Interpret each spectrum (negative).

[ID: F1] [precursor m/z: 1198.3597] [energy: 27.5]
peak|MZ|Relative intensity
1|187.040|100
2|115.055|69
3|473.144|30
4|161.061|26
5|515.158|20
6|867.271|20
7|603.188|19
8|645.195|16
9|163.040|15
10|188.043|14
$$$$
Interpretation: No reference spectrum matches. No confident formula. Small ions: 115.055 C9H7-.

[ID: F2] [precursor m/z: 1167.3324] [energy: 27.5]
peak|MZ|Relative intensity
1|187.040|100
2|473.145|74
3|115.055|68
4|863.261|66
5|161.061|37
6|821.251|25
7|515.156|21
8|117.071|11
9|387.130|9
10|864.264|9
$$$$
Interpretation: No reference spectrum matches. No confident formula. Small ions: 117.071 C9H9-, 115.055 C9H7-.

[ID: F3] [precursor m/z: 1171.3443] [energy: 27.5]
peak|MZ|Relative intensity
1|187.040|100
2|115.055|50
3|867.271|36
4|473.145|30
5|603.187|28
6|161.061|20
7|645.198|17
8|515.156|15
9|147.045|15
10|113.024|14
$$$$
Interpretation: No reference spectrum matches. No confident formula. Small ions: 115.055 C9H7-, 113.024 C5H5O3-.

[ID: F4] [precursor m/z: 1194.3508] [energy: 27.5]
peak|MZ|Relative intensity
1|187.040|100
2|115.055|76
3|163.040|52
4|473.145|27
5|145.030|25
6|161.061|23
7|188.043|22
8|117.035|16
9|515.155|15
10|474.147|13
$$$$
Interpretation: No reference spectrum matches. No confident formula. Small ions: 115.055 C9H7-.

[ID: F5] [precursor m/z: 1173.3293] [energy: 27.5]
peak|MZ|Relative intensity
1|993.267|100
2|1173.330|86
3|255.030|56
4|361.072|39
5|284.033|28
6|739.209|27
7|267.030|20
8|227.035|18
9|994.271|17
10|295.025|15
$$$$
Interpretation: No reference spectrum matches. No confident formula. Precursor loses C6H12O6 to 993.267.

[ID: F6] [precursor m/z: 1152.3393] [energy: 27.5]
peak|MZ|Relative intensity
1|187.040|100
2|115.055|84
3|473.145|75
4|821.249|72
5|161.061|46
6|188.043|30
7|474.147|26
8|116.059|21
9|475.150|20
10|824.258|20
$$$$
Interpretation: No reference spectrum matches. No confident formula. Small ions: 115.055 C9H7-.

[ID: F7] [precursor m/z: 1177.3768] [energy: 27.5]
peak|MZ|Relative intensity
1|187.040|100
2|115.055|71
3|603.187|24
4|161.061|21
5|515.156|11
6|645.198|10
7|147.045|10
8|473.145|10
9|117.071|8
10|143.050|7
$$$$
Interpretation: Ion C58H65O26-, likely [M-H]- of C58H66O26; structure open. Confidence 0.85.
Peak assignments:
515.156 = C26H27O11-
473.145 = C24H25O10-
187.040 = C11H7O3-
161.061 = C10H9O2-
147.045 = C9H7O2-
143.050 = C10H7O-
117.071 = C9H9-
115.055 = C9H7-

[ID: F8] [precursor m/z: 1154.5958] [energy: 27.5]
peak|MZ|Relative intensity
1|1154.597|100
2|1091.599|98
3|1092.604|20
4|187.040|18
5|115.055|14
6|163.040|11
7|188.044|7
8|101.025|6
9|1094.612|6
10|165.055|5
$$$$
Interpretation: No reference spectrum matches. No confident formula. Small ions: 115.055 C9H7-, 101.025 C4H5O3-.

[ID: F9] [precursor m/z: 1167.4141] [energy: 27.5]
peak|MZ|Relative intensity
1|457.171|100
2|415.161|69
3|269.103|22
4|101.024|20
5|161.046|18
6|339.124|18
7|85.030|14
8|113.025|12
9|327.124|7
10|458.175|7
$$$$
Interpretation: Best ion formula, uncertain: C54H71O28-. Confidence 0.75.
Peak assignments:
457.171 = C21H29O11-
415.161 = C19H27O10-
269.103 = C13H17O6-
161.046 = C6H9O5-
113.025 = C5H5O3-
101.024 = C4H5O3-
85.030 = C4H5O2-

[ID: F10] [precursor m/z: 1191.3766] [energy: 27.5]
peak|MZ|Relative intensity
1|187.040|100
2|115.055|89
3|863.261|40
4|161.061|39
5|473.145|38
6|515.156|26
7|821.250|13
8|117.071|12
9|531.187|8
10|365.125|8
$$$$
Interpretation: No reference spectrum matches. No confident formula. Small ions: 117.071 C9H9-, 115.055 C9H7-.

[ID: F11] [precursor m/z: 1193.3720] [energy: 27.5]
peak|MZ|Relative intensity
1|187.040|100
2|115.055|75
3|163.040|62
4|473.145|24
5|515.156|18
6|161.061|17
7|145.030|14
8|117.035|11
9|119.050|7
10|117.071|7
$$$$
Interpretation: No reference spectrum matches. No confident formula. Small ions: 117.071 C9H9-, 115.055 C9H7-.

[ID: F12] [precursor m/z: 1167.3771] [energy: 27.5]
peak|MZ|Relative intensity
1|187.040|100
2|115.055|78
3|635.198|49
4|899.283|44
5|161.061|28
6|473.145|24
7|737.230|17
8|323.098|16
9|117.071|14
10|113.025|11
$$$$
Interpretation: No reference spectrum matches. No confident formula. Small ions: 117.071 C9H9-, 115.055 C9H7-, 113.025 C5H5O3-.

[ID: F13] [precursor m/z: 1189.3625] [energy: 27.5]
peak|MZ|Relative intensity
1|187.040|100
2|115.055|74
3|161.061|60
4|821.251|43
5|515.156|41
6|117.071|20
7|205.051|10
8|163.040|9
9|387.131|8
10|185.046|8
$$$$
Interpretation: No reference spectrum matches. No confident formula. Small ions: 117.071 C9H9-, 115.055 C9H7-.

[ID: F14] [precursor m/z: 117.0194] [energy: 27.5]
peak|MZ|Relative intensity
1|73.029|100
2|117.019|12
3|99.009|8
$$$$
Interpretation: Likely Succinic acid, O=C(O)CCC(=O)O (C4H6O4, [M-H]-). Confidence 0.78.
Structure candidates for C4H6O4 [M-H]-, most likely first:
Succinic acid, O=C(O)CCC(=O)O, p=78%
not listed, p=22%
Peak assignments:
117.019 = C4H5O4- (precursor)
99.009 = C4H3O3-
73.029 = C3H5O2-

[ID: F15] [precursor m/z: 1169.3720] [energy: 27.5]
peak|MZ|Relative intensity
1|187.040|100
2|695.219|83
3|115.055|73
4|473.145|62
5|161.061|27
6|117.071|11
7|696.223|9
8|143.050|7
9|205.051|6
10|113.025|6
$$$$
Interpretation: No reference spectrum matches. No confident formula. Small ions: 117.071 C9H9-, 115.055 C9H7-, 113.025 C5H5O3-.

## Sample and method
Organism listed for the study: Arundina graminifolia
Mass spectrometer: Q Exactive
Dataset: Reference metabolome of Arundina graminifolia, several tissues, redundant spectra removed
